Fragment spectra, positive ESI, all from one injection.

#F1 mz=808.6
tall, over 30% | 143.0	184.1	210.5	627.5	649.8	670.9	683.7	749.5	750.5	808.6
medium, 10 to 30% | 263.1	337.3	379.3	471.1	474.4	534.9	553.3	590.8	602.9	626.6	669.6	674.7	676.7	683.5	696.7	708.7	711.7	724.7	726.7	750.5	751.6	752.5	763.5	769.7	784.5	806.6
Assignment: Ion formula C44H84NNaO8P+; adduct and structure open. This ion alone may not settle the call. Observed at 487 s.

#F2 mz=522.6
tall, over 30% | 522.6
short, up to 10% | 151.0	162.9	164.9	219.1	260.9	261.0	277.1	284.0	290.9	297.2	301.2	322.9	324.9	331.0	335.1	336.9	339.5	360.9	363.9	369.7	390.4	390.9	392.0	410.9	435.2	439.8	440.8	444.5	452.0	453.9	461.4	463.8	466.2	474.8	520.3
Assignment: Ion formula probably C36H76N+. A better scan would help confirm this. Observed at 493 s.

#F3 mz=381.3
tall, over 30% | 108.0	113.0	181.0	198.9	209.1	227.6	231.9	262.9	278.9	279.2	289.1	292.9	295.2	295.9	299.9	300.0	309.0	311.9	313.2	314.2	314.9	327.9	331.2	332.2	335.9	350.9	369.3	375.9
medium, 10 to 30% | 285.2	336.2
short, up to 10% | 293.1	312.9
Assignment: Ion formula probably C21H42NaO4+. This ion alone may not settle the call. Observed at 495 s.

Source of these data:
Sample origin: Homo sapiens
MS platform: maXis
Preparation in this study: Mucus samples analysed by UPLC-MS/MS on a maXis QTOF instrument.
This injection: material: lung mucus (sputum)
Study: CF sinusitis samples
Accession: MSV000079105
